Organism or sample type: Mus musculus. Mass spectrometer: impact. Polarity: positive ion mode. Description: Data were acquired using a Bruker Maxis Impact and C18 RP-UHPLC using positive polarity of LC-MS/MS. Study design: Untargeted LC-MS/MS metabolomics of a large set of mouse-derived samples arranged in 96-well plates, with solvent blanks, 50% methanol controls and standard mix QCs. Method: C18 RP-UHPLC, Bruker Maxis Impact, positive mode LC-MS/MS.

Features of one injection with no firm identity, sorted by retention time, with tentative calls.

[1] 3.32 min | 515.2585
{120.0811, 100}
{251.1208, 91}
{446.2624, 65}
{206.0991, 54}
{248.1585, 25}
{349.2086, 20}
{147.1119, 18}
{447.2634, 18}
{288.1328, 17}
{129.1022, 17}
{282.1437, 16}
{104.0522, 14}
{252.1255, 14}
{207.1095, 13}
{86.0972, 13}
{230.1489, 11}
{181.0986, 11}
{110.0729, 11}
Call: Small ions: 129.1022 C6H13N2O+, 120.0811 C8H10N+. Commonly read as 120.0811 (phenylalanine immonium), though other structures fit.

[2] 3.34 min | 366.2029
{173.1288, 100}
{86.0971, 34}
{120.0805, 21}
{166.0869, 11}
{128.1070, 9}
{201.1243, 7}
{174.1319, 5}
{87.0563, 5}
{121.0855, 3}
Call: [M+H]+ of C18H27N3O5; a weak lead is Ser-Leu-Phe, CC(C)CC(NC(=O)C(N)CO)C(=O)NC(Cc1ccccc1)C(=O)O or something close to it. (p = 0.53).
Ranked candidates for C18H27N3O5 [M+H]+: Ser-Leu-Phe, CC(C)CC(NC(=O)C(N)CO)C(=O)NC(Cc1ccccc1)C(=O)O (0.26) | Ser-Ile-Phe, CCC(C)C(NC(=O)C(N)CO)C(=O)NC(Cc1ccccc1)C(=O)O (0.07) | none of these (0.67)
Peak assignments: 86.0971 = C5H12N+ | 120.0805 = C8H10N+ | 128.1070 = C7H14NO+ | 166.0869 = C9H12NO2+ | 173.1288 = C8H17N2O2+ | 201.1243 = C9H17N2O3+

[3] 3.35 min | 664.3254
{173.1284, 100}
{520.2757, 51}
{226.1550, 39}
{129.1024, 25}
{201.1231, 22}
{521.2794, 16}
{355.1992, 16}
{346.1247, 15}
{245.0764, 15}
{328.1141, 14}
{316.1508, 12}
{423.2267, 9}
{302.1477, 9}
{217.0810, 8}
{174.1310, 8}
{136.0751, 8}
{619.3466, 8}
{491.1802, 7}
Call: Small ions: 173.1284 C8H17N2O2+, 129.1024 C6H13N2O+.

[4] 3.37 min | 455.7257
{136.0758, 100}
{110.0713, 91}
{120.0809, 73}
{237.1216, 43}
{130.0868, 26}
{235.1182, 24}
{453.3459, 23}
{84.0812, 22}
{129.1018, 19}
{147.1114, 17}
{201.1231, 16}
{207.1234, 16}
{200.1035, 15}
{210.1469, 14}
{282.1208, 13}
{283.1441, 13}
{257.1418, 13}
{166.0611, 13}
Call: Small ions: 136.0758 C8H10NO+, 130.0868 C6H12NO2+, 120.0809 C8H10N+, 110.0713 C5H8N3+, 84.0812 C5H10N+. Commonly read as 136.0758 (tyrosine immonium), 120.0809 (phenylalanine immonium), 110.0713 (histidine immonium), though other structures fit.

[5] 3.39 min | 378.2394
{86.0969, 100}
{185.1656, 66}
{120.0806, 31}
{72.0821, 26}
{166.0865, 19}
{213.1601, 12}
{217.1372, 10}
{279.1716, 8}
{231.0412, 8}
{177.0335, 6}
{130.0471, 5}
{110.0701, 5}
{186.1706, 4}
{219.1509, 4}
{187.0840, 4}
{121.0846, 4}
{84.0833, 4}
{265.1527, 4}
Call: [M+H]+ of C20H31N3O4; a weak lead is Val-Ile-Phe, CCC(C)C(NC(=O)C(N)C(C)C)C(=O)NC(Cc1ccccc1)C(=O)O or something close to it. (p = 0.52).
Ranked candidates for C20H31N3O4 [M+H]+: Val-Leu-Phe, CC(C)CC(NC(=O)C(N)C(C)C)C(=O)NC(Cc1ccccc1)C(=O)O (0.19) | Val-Ile-Phe, CCC(C)C(NC(=O)C(N)C(C)C)C(=O)NC(Cc1ccccc1)C(=O)O (0.08) | none of these (0.73)
Peak assignments: 86.0969 = C5H12N+ | 120.0806 = C8H10N+ | 166.0865 = C9H12NO2+ | 185.1656 = C10H21N2O+ | 213.1601 = C11H21N2O2+

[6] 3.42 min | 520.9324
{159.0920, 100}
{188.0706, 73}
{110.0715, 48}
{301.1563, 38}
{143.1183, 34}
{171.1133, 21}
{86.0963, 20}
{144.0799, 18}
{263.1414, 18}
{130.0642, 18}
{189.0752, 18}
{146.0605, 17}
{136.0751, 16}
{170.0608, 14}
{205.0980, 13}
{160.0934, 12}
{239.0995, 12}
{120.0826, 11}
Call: Small ions: 171.1133 C8H15N2O2+, 159.0920 C10H11N2+, 143.1183 C7H15N2O+, 110.0715 C5H8N3+, 86.0963 C5H12N+. Commonly read as 159.0920 (tryptophan immonium), 110.0715 (histidine immonium), 86.0963 (leucine or isoleucine immonium), though other structures fit.

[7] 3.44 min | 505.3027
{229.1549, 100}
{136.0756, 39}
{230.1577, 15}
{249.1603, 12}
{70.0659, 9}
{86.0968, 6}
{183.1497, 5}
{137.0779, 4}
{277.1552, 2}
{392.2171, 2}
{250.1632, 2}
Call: [M+H]+ of C26H40N4O6; a weak lead is CCC(C)C(NC(=O)C1CCCN1C(=O)C(NC(=O)C(N)Cc1ccc(O)cc1)C(C)CC)C(=O)O or something close to it. (p = 0.53).
Peak assignments: 70.0659 = C4H8N+ | 86.0968 = C5H12N+ | 136.0756 = C8H10NO+ | 183.1497 = C10H19N2O+ | 229.1549 = C11H21N2O3+ | 249.1603 = C14H21N2O2+

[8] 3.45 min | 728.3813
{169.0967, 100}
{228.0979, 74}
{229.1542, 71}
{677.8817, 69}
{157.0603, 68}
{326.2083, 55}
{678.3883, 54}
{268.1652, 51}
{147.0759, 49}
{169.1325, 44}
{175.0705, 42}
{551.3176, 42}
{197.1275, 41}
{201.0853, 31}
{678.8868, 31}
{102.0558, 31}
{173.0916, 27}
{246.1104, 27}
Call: Small ions: 173.0916 C7H13N2O3+, 157.0603 C6H9N2O3+, 147.0759 C5H11N2O3+.

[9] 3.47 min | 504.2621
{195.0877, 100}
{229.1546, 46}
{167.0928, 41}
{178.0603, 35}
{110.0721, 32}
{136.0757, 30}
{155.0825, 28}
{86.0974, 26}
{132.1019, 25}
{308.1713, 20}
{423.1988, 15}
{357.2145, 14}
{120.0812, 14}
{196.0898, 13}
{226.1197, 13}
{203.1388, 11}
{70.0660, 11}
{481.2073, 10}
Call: Small ions: 167.0928 C7H11N4O+, 136.0757 C8H10NO+, 132.1019 C6H14NO2+, 120.0812 C8H10N+. Commonly read as 136.0757 (tyrosine immonium), though other structures fit.

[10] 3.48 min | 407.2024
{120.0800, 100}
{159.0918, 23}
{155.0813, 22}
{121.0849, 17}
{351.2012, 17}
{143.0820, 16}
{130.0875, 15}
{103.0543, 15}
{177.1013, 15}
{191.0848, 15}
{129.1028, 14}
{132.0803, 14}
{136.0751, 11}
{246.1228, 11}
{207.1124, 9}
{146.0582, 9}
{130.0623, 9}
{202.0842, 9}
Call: Small ions: 159.0918 C10H11N2+, 155.0813 C7H11N2O2+, 143.0820 C6H11N2O2+, 132.0803 C9H10N+, 129.1028 C6H13N2O+, 103.0543 C8H7+. Commonly read as 159.0918 (tryptophan immonium), though other structures fit.

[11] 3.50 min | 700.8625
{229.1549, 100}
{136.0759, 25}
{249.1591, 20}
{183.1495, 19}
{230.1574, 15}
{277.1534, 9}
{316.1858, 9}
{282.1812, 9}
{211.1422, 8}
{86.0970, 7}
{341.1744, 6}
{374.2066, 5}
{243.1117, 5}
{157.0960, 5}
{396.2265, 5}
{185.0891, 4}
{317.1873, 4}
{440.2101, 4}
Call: Small ions: 136.0759 C8H10NO+, 86.0970 C5H12N+. Commonly read as 136.0759 (tyrosine immonium), though other structures fit.

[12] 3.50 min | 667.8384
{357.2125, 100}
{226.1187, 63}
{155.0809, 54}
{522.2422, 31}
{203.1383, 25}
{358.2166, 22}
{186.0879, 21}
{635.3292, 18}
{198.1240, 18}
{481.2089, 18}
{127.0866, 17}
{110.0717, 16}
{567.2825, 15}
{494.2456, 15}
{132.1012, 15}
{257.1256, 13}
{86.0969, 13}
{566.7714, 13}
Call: Small ions: 127.0866 C6H11N2O+, 86.0969 C5H12N+.

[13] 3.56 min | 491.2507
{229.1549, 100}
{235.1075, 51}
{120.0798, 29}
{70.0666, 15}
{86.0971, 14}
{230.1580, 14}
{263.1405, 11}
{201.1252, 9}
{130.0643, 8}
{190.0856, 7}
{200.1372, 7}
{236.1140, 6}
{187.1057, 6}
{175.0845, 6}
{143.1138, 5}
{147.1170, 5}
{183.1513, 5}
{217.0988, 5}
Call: Tentative composition C24H35N4O7+. (p = 0.88).
Peak assignments: 86.0971 = C5H12N+ | 130.0643 = C9H8N+ | 147.1170 = C11H15+ | 190.0856 = C11H12NO2+ | 229.1549 = C11H21N2O3+ | 235.1075 = C12H15N2O3+

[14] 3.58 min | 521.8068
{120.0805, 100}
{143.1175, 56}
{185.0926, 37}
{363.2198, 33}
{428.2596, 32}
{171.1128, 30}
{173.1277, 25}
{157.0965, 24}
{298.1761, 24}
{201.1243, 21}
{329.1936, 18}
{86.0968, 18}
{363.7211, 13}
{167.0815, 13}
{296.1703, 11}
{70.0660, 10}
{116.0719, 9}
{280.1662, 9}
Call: Small ions: 171.1128 C8H15N2O2+, 167.0815 C8H11N2O2+, 120.0805 C8H10N+, 86.0968 C5H12N+. Commonly read as 120.0805 (phenylalanine immonium), 86.0968 (leucine or isoleucine immonium), though other structures fit.

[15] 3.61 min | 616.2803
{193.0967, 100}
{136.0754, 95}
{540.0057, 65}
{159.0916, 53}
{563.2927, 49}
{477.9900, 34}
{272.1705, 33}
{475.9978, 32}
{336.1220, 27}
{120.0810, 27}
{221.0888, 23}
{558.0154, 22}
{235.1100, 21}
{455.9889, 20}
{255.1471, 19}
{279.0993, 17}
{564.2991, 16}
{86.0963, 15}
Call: Small ions: 159.0916 C10H11N2+, 136.0754 C8H10NO+, 120.0810 C8H10N+, 86.0963 C5H12N+. Commonly read as 159.0916 (tryptophan immonium), 136.0754 (tyrosine immonium), 120.0810 (phenylalanine immonium), though other structures fit.

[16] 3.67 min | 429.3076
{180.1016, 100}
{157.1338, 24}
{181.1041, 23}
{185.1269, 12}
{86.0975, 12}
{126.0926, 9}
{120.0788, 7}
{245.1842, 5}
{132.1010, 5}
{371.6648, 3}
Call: C21H41N4O5+; most likely C21H40N4O5 as [M+H]+. No structure assigned. Class: Polypeptides. A better scan would help confirm this. (p = 0.93).
Peak assignments: 157.1338 = C8H17N2O+ | 180.1016 = C10H14NO2+

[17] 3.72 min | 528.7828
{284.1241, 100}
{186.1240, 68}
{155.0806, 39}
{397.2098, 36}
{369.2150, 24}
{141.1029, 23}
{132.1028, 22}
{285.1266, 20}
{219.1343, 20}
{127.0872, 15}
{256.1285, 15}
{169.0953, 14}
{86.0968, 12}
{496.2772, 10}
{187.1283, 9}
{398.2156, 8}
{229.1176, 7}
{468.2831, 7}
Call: Small ions: 141.1029 C7H13N2O+, 127.0872 C6H11N2O+, 86.0968 C5H12N+.

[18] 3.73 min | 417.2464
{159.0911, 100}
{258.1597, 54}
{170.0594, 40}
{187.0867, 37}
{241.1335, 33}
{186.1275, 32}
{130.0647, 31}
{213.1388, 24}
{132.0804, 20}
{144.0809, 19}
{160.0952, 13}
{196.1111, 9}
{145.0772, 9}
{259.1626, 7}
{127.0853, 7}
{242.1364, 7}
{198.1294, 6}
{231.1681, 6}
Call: Small ions: 159.0911 C10H11N2+, 144.0809 C10H10N+, 132.0804 C9H10N+, 130.0647 C9H8N+. Commonly read as 159.0911 (tryptophan immonium), 130.0647 (indole methylene), though other structures fit.

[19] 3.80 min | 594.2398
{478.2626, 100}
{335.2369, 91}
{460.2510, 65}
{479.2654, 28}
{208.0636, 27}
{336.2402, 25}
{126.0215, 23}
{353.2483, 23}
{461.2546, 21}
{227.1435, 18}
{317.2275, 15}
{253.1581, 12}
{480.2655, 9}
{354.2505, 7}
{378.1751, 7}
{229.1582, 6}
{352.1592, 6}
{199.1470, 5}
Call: C26H44NO10S2+; most likely C26H43NO10S2 as [M+H]+. No structure assigned.

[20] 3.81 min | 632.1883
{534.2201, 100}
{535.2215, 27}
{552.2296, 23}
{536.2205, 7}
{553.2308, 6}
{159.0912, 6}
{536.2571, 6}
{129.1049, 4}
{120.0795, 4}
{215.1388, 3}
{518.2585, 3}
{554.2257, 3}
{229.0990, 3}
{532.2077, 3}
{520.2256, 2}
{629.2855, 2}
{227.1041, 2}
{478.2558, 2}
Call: Losses from the precursor: SO3 to 552.2296. Small ions: 159.0912 C10H11N2+.

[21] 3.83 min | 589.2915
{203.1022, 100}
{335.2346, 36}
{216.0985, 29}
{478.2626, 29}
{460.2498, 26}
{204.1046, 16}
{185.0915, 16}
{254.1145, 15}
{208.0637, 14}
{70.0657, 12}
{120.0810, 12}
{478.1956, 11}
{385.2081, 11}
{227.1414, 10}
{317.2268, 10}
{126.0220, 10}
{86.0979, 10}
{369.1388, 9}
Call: Losses from the precursor: C5H7NO3 to 460.2498. Small ions: 120.0810 C8H10N+, 70.0657 C4H8N+.

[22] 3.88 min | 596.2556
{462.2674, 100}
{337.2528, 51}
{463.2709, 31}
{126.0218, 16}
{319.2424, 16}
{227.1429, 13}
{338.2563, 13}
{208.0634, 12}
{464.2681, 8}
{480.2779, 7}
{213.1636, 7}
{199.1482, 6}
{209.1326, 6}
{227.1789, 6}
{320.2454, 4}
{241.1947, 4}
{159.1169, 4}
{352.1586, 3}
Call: Composition C26H46NO10S2+; not identified further.

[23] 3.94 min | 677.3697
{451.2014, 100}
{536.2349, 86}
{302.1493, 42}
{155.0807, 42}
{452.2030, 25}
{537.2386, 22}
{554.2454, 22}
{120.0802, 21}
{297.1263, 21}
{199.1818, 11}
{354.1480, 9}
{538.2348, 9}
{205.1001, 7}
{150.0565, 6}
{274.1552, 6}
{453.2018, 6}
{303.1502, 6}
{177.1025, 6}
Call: C33H53N6O7S+; most likely C33H52N6O7S as [M+H]+. No structure assigned. (p = 0.90).
Peak assignments: 120.0802 = C8H10N+ | 155.0807 = C7H11N2O2+ | 177.1025 = C10H13N2O+ | 205.1001 = C8H17N2O2S+ | 274.1552 = C15H20N3O2+ | 451.2014 = C21H31N4O5S+ | 453.2018 = C25H29N2O6+ | 536.2349 = C30H36N2O5S+• | 538.2348 = C24H36N5O7S+ | 554.2454 = C30H38N2O6S+•

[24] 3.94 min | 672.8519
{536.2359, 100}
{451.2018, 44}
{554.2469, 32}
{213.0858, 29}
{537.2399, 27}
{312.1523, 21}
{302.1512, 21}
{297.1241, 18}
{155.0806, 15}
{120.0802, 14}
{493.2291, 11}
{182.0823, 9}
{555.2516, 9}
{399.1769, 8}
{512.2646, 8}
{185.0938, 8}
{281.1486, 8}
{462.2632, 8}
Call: Small ions: 120.0802 C8H10N+.

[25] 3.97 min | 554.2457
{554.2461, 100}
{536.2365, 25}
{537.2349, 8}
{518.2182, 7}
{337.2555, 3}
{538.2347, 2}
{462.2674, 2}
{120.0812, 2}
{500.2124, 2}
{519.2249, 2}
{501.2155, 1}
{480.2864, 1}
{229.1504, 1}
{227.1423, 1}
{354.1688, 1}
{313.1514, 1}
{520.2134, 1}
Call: Losses from the precursor: H2O to 536.2365. Small ions: 120.0812 C8H10N+.
